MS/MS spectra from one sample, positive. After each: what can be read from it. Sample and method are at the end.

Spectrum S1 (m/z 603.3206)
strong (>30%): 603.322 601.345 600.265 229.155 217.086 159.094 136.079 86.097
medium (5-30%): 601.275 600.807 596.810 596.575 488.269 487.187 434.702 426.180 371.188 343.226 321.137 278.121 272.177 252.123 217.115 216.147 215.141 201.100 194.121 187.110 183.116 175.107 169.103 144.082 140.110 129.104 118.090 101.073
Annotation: Small ions: 101.073 C4H9N2O+, 86.097 C5H12N+. No confident formula. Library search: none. It comes off at 189 s.

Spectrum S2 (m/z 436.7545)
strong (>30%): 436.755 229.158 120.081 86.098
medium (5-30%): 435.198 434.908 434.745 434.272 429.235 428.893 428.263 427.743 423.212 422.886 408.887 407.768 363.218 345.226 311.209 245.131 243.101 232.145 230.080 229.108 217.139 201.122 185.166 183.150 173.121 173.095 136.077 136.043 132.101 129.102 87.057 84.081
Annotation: Small ions: 87.057 C3H7N2O+, 86.098 C5H12N+, 84.081 C5H10N+. No confident formula. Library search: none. It comes off at 178 s.

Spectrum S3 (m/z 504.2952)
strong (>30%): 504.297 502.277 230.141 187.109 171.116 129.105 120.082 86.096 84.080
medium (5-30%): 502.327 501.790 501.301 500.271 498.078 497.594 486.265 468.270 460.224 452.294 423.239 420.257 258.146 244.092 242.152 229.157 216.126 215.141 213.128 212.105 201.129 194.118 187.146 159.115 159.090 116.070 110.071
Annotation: Neutral losses: 2 H2O to 468.270. Small ions: 116.070 C5H10NO2+, 86.096 C5H12N+, 84.080 C5H10N+. No confident formula. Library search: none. It comes off at 163 s.

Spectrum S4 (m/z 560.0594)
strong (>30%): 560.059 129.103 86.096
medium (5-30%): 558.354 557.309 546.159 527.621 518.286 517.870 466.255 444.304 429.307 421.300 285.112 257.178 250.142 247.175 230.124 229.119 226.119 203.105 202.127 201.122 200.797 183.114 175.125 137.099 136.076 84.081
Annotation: Small ions: 86.096 C5H12N+, 84.081 C5H10N+. No confident formula. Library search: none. It comes off at 294 s.

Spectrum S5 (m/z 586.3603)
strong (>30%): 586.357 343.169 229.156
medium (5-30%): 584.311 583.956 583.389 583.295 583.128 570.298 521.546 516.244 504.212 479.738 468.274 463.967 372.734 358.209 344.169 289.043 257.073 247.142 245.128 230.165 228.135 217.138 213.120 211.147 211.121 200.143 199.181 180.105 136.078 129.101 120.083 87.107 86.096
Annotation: Likely formula C31H47N5O6 ([M+H]+, ion C31H48N5O6+). This scan alone may not settle the call. Confidence 0.81. It comes off at 246 s.

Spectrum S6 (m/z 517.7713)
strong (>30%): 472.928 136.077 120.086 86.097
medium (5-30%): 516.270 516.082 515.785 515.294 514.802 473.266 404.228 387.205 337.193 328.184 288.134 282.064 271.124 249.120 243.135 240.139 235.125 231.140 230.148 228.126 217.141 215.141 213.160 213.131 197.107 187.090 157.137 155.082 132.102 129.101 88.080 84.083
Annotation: Small ions: 86.097 C5H12N+, 84.083 C5H10N+. No confident formula. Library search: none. It comes off at 215 s.

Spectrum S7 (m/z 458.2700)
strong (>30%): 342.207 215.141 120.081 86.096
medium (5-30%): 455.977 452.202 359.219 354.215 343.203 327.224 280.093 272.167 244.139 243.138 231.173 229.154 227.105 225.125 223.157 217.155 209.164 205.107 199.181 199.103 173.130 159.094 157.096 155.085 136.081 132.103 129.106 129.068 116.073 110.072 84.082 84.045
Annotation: Best ion formula, uncertain: C21H37N4O7+. The selected precursor is its M+1 isotope peak. Confidence 0.59. It comes off at 189 s.

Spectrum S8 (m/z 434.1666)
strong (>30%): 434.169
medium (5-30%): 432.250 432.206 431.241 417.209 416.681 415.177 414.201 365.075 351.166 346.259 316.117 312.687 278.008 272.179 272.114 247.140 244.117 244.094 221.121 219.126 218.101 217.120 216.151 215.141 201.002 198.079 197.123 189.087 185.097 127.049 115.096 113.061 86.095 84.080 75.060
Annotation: Neutral losses: C6H10O5 to 272.114. Ion formula C16H29NNaO11+; adduct and structure open. Another ion of the same compound would help confirm this. It comes off at 101 s.

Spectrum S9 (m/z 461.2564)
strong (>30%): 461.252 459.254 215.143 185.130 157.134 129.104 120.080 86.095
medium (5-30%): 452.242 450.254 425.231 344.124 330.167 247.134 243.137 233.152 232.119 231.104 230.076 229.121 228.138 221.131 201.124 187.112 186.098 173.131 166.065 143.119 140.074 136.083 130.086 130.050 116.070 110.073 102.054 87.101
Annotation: Small ions: 116.070 C5H10NO2+, 102.054 C4H8NO2+, 86.095 C5H12N+. No confident formula. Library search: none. It comes off at 148 s.

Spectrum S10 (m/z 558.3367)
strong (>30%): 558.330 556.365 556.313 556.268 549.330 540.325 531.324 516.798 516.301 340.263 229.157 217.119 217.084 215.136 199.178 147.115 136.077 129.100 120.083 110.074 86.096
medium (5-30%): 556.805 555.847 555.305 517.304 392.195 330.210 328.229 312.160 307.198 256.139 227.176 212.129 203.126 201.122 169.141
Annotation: Neutral losses: H2O to 540.325, HCN to 531.324. Best ion formula, uncertain: C29H44N5O6+. This scan alone may not settle the call. Confidence 0.60. It comes off at 194 s.

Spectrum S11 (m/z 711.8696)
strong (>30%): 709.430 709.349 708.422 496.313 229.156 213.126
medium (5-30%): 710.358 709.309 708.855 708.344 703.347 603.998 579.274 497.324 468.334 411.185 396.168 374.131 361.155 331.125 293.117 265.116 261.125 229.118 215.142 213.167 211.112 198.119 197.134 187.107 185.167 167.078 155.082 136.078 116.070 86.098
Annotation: Small ions: 116.070 C5H10NO2+, 86.098 C5H12N+. No confident formula. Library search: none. It comes off at 179 s.

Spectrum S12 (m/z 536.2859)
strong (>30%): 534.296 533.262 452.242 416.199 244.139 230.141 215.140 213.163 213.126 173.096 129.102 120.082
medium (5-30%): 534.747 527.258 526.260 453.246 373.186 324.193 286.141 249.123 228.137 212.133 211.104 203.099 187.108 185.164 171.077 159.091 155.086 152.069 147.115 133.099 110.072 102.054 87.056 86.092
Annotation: Small ions: 120.082 C8H10N+, 102.054 C4H8NO2+, 87.056 C3H7N2O+. No confident formula. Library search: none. It comes off at 167 s.

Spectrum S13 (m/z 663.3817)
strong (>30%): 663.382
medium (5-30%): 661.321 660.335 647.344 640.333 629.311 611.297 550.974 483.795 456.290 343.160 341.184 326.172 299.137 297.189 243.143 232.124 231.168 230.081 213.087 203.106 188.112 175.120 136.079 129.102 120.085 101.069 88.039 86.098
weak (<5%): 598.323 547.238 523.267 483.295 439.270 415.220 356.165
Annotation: Small ions: 88.039 C3H6NO2+, 86.098 C5H12N+. No confident formula. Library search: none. It comes off at 148 s.

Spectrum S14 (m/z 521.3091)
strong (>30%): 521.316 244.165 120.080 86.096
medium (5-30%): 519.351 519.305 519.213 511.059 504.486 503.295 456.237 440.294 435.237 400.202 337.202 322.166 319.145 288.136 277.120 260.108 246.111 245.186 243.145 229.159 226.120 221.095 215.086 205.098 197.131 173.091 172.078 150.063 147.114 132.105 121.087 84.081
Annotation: Neutral losses: H2O to 503.295. Small ions: 86.096 C5H12N+, 84.081 C5H10N+. No confident formula. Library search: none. It comes off at 221 s.

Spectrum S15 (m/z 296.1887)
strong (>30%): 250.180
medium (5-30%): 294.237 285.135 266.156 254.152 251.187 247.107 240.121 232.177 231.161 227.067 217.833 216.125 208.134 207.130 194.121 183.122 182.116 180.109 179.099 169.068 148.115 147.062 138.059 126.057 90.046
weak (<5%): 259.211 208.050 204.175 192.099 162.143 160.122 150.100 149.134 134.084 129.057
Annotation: Neutral losses: CH2O2 to 250.180. Fragments: 250.180 C15H24NO2+, 216.125 C10H18NO4+, 208.134 C12H18NO2+, 148.115 C10H14N+. Likely formula C16H25NO4 ([M+H]+, ion C16H26NO4+). Class: Carboxylic acids and derivatives. Confidence 0.70. It comes off at 388 s.

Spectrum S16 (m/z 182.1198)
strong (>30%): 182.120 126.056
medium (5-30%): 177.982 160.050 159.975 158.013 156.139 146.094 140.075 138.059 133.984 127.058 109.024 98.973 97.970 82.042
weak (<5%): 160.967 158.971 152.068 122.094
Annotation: Neutral losses: C4H8 to 126.056. Likely formula C10H15NO2 ([M+H]+, ion C10H16NO2+). This scan alone may not settle the call. Confidence 0.71. It comes off at 242 s.

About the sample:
Organism: Mus musculus
Mass spectrometer: maXis
Preparation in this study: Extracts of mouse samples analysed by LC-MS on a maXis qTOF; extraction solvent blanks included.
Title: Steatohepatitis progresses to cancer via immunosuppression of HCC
Tags: HCC, NAFLD, NASH
